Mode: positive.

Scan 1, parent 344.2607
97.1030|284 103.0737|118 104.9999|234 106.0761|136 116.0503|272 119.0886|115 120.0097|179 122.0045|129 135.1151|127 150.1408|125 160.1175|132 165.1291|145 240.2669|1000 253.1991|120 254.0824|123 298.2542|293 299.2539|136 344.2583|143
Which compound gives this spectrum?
Candidate ion formulas, none certain: C19H38NO2S+ 0.10. Mass differences fit C3H9NO2 to 253.1991. It comes off at 7.6 min.

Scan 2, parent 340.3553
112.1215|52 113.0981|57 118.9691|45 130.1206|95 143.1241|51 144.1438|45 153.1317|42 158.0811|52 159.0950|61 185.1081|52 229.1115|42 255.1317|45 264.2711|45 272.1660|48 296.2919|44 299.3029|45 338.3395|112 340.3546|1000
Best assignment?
Tentative composition C22H46NO+. It comes off at 9.8 min.

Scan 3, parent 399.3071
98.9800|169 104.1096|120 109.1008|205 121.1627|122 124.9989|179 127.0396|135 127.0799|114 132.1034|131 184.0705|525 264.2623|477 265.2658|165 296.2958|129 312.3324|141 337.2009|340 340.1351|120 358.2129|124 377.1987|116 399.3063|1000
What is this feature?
Low-mass fragments fit 109.1008 C8H13+. It comes off at 7.8 min.

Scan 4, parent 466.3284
98.9877|72 141.0345|89 155.0110|110 180.9507|76 181.1245|77 190.0992|86 258.2802|72 287.1684|72 294.3141|1000[C20H40N+ (loss of C3H9O6P)] 295.3178|428 305.1231|72 310.3050|75 312.3240|500[C20H42NO+ (loss of C3H7O5P)] 319.1923|77 322.3111|75[C21H40NO+ (loss of C2H9O5P)] 338.2385|76 392.2948|194 395.4009|81
Which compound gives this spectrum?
A weak lead: LPE O-18:1, C23H48NO6P, [M+H]+. This scan alone may not settle the call. Confidence 0.55. It comes off at 7.5 min.

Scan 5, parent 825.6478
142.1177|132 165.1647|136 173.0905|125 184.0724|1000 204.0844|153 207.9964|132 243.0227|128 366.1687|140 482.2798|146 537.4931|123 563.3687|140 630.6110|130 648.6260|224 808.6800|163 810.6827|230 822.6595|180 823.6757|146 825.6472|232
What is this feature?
Tentative composition C47H90N2O7P+. This scan alone may not settle the call. It comes off at 8.6 min.

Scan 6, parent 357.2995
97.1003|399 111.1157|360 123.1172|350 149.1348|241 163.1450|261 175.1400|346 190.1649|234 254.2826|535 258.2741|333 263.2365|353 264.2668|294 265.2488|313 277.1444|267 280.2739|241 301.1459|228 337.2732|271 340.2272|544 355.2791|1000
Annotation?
Low-mass fragments fit 123.1172 C9H15+, 111.1157 C8H15+, 97.1003 C7H13+. It comes off at 7.6 min.

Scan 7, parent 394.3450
95.0524|14 103.9594|11 133.0875|11 134.0961|119[C9H12N+] 135.1013|19 148.0821|14 153.0580|11 235.2270|13 252.2726|14 264.2681|16[C18H34N+ (loss of C10H10)] 266.2754|11 284.2839|11 308.2303|11 322.2541|23 323.2567|19 324.2573|15 331.8956|13 394.3451|1000[precursor]
What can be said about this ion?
Tentatively DODPA, CC(C)(C)CC(C)(C)c1ccc(Nc2ccc(C(C)(C)CC(C)(C)C)cc2)cc1 (C28H43N, [M+H]+). Class: Benzene and substituted derivatives. Confidence 0.60. It comes off at 10.1 min.
Possible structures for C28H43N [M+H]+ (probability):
DODPA, CC(C)(C)CC(C)(C)c1ccc(Nc2ccc(C(C)(C)CC(C)(C)C)cc2)cc1: 60%
CCC(C)CC(C)(C)c1ccc(Nc2ccc(C(C)(C)CC(C)(C)C)cc2)cc1: 5%
something else: 35%

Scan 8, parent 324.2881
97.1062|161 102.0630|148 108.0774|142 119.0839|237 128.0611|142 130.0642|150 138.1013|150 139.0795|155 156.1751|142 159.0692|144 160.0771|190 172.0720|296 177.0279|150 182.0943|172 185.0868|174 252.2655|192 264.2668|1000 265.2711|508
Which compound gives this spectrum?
The ion is C20H38NO2+. Much of the strong signal is not assigned to this ion. It comes off at 7.3 min.

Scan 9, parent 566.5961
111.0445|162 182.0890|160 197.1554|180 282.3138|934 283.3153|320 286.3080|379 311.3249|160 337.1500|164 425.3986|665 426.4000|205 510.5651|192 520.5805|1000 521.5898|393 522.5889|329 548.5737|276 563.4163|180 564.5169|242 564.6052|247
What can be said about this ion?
Low-mass fragments fit 111.0445 C6H7O2+. It comes off at 10.0 min.

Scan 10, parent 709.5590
126.0511|50 184.0717|1000[C5H15NO4P+] 185.0719|196 186.0766|90 239.2381|68 338.2822|61 351.2469|77 352.2478|78 353.2646|240 354.2707|91 377.1482|59 378.1990|66 378.2949|52 379.2797|631 379.3386|62 380.2805|197 381.2834|86 383.2571|74
Which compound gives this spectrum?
A weak lead: SM 36:3;O2, C41H79N2O6P, [M+H-H2O]+. Confidence 0.63. It comes off at 8.2 min.

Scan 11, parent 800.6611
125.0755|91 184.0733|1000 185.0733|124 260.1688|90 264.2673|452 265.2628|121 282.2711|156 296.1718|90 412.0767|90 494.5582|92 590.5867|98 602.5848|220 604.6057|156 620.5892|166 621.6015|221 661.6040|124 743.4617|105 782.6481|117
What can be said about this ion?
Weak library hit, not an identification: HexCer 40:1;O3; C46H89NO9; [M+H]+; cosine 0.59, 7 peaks. It comes off at 10.4 min.

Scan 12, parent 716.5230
118.0887|57 164.0106|113[C4H7NO4P+] 166.0117|51[C7H4NO4+] 184.0729|1000[C5H15NO4P+] 185.0800|90[C9H13O4+] 207.1234|57[C9H19O5+] 208.0026|51 271.1152|51 337.2718|61[C21H37O3+] 415.3200|50 494.5593|53 510.5537|54 575.5043|475[C37H67O4+ (loss of C2H8NO4P)] 576.5104|241[C33H71NO4P+ (loss of C6H4O4)] 577.5189|351[C37H69O4+ (loss of C2H6NO4P)] 578.5212|133 646.5037|49 713.7127|52
What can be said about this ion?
Tentative composition C39H75NO8P+. Confidence 0.59. It comes off at 9.9 min.

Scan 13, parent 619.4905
184.0681|42 197.1918|23 271.2227|127 286.3107|35 291.2306|34 295.2011|26 319.2234|50 320.1877|34 321.2385|1000[C18H34NaO3+] 322.2419|193 323.2413|54[C16H35O6+] 328.2449|23 343.2129|54 350.2640|26 355.2117|57 359.2430|22 373.2243|40 539.9965|28
Identity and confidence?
Tentative composition C36H68NaO6+. Confidence 0.82. It comes off at 7.7 min.

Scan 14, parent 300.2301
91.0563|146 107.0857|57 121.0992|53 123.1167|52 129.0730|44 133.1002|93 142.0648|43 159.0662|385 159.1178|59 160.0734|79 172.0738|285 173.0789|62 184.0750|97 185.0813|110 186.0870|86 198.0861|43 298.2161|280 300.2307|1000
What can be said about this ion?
Tentatively 2-Undecyl-4(1H)-quinolinone, CCCCCCCCCCCc1cc(=O)c2ccccc2[nH]1 or a related isomer (C20H29NO, [M+H]+). It comes off at 7.2 min.

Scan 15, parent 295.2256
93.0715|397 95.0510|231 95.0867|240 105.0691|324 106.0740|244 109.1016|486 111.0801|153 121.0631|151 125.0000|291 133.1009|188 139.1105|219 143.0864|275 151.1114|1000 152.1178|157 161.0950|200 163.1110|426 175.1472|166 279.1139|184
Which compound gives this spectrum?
Tentative composition C18H31O3+. It comes off at 7.1 min.

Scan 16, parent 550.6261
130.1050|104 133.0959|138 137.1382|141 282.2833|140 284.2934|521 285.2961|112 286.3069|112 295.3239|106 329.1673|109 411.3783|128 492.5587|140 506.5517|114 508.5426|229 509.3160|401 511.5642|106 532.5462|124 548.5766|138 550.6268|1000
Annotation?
Tentative composition C38H80N+. Much of the strong signal is not assigned to this ion. It comes off at 9.6 min.

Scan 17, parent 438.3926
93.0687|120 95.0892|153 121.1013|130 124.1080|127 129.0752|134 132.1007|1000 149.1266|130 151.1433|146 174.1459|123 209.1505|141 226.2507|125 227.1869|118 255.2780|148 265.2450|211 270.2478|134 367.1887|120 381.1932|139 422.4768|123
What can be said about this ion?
Tentative composition C27H52NO3+. Much of the strong signal is not assigned to this ion. It comes off at 9.6 min.

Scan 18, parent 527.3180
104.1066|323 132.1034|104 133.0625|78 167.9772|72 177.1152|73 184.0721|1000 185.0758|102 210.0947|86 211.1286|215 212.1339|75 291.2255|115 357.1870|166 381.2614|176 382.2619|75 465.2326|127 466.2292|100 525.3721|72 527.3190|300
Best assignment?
Mass differences fit C6H10O4 to 381.2614. Low-mass fragments fit 104.1066 C5H14NO+. Often a marker: 104.1066 (choline); isomers are possible. It comes off at 7.3 min.

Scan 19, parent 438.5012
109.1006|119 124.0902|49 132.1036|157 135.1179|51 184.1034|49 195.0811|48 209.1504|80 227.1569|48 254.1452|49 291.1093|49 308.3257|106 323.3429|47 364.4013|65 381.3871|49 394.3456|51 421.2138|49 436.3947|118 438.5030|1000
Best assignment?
Tentative composition C30H64N+. It comes off at 10.1 min.

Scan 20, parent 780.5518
105.0671|72 121.1059|93 146.9790|137 184.0729|1000[C5H15NO4P+] 185.0781|96 270.3148|82[C18H40N+] 279.1271|77 287.2342|80[C20H31O+] 361.2724|88[C23H37O3+] 387.2882|80[C25H39O3+] 389.2978|76 425.2201|78[C26H34O3P+] 575.4960|95 597.4918|92 693.9954|83 721.4738|135[C41H70O8P+ (loss of C3H9N)] 722.4836|73 780.5488|79[precursor]
What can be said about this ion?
Likely the lipid PC 36:5 (C44H78NO8P, [M+H]+). Confidence 0.82. It comes off at 7.7 min.

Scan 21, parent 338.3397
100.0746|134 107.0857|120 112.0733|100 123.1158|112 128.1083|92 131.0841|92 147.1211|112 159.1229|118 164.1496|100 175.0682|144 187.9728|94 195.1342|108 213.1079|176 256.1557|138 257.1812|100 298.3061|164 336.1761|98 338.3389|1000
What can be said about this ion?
Tentative composition C22H44NO+. It comes off at 9.9 min.

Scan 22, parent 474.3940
104.0730|108 120.0811|1000[C8H10N+] 122.0944|121 123.1201|152 124.0867|164 129.0708|119 132.1024|108[C6H14NO2+] 149.1048|121 166.0855|507[C9H12NO2+] 167.0943|216[C9H13NO2+•] 208.1301|152 214.1683|115 240.2324|125[C15H30NO+] 275.2776|112 278.2806|117 279.2763|126 429.3611|138[C28H47NO2+•] 472.4189|134
Which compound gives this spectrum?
Tentative composition C30H52NO3+. This scan alone may not settle the call. Confidence 0.63. It comes off at 10.0 min.

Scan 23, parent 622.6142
174.0809|91 176.1406|96 252.2695|139 255.2278|109 264.2671|1000[C18H34N+] 265.2660|120 282.2730|203 282.3101|113 313.2732|100[C19H37O3+] 337.2723|93[C21H37O3+] 371.3344|99 508.5428|266[C34H70NO+ (loss of C6H10O2)] 509.5450|167 520.5813|109[C36H74N+ (loss of C4H6O3)] 604.4931|123 619.6166|92 620.4797|79 620.5934|93
Annotation?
A weak lead: Cer 40:1;O2, C40H79NO3, [M+H]+. This scan alone may not settle the call. Confidence 0.67. It comes off at 10.4 min.

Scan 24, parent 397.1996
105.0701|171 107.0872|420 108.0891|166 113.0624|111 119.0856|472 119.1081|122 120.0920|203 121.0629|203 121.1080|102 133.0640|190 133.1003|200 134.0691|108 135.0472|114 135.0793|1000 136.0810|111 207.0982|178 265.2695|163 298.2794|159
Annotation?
Tentative composition C24H29O5+. It comes off at 7.3 min.

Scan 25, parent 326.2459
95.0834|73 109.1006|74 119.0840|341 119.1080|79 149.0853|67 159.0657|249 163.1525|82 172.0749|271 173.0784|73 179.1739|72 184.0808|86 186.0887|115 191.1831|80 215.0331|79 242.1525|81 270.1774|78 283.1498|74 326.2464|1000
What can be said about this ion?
Tentative composition C22H32NO+. It comes off at 7.4 min.

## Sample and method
Species: Homo sapiens
MS platform: maXis
Material: cystic fibrosis sputum
Dose: pH 7
Treatment: culture in medium at set pH
Clinical group: cystic fibrosis
Study: WinCF pH Experiment Dec 2015
MassIVE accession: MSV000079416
